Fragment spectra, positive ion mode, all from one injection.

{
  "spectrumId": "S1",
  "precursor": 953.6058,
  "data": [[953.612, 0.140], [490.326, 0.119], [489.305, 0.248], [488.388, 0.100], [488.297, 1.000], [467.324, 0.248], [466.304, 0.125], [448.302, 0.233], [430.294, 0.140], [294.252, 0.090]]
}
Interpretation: Best ion formula, uncertain: C52H86N2NaO12+. Retention time: 303 s.

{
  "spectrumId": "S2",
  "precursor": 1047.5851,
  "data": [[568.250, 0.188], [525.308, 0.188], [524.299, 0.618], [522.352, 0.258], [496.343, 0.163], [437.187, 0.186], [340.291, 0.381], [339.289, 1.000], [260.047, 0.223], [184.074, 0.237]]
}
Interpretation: A weak lead: LPS 18:1, C24H46NO9P, [2M+H]+. Another ion of the same compound would help confirm this. Retention time: 405 s.
Peak assignments: 496.343 C31H46NO4+ | 339.289 C21H39O3+ | 260.047 C13H11NO3P+

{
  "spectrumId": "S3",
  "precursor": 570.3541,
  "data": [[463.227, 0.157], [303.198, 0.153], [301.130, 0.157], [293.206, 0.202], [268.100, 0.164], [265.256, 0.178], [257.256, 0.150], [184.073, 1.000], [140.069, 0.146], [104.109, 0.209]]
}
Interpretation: Best ion formula, uncertain: C30H53NO7P+. Retention time: 412 s.

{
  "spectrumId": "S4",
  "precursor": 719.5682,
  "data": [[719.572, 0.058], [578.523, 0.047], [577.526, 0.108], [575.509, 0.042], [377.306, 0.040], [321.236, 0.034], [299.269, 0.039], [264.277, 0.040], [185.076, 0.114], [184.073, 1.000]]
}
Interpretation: Best ion formula, uncertain: C39H80N2O7P+. This scan alone may not settle the call. Retention time: 477 s.
Peak assignments: 719.572 C39H80N2O7P+ (precursor) | 578.523 C33H73NO4P+

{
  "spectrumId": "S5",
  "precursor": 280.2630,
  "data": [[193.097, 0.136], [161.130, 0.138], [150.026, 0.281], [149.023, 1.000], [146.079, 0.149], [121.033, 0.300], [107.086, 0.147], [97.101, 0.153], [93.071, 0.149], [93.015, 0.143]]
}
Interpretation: Best ion formula, uncertain: C18H34NO+. Some main peaks are unassigned, so the spectrum may be mixed. Retention time: 479 s.

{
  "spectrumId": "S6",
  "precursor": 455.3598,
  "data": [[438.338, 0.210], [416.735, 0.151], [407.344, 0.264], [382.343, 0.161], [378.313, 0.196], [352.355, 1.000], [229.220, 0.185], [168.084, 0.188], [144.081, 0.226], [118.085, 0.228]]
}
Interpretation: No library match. Ranked ion formulas (unconfirmed): C24H47N4O4+ 0.08. Low-mass fragments fit 144.081 C10H10N+, 118.085 C5H12NO2+. Retention time: 496 s.

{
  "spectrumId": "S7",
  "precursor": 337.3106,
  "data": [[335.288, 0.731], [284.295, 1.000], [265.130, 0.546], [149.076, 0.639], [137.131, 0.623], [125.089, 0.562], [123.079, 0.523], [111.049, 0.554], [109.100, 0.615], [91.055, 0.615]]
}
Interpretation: Best ion formula, uncertain: C22H41O2+. This scan alone may not settle the call. Some main peaks are unassigned, so the spectrum may be mixed. Retention time: 612 s.

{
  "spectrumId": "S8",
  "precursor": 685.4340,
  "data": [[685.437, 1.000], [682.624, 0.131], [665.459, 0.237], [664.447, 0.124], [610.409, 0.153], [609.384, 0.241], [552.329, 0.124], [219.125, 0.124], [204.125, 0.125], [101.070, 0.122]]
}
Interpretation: Best ion formula, uncertain: C42H63NaO4P+. Another ion of the same compound would help confirm this. Retention time: 628 s.

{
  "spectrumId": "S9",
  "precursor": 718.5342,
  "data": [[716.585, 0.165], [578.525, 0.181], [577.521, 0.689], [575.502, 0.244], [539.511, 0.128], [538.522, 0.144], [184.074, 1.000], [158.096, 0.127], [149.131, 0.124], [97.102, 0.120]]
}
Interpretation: Best ion formula, uncertain: C39H77NO8P+. Retention time: 672 s.
Peak assignments: 577.521 C37H69O4+ | 575.502 C37H67O4+ | 158.096 C11H12N+ | 149.131 C11H17+

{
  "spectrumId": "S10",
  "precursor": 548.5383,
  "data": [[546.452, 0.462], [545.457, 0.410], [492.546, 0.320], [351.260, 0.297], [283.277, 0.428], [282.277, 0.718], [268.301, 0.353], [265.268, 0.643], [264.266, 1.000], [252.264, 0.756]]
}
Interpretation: Best ion formula, uncertain: C36H70NO2+. This scan alone may not settle the call. Some main peaks are unassigned, so the spectrum may be mixed. Retention time: 710 s.

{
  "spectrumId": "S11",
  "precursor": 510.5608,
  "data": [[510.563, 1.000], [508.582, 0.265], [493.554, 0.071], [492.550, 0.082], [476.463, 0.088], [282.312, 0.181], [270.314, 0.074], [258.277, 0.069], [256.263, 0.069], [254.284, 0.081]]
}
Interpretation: Best ion formula, uncertain: C34H72NO+. Retention time: 731 s.

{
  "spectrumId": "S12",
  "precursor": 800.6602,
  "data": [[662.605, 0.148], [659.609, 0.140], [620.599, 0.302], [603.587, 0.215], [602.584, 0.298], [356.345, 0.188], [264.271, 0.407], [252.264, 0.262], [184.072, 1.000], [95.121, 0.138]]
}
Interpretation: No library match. No formula scored well. Mass differences fit C6H12O6 to 620.599. Retention time: 785 s.

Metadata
Source given for the study: Pseudomonas aeruginosa group
Instrument: maXis
Material: sputum culture in artificial CF medium
Setting: pH 6.5
Title: WinCF pH Experiments
Tags: cystic fibrosis
Repository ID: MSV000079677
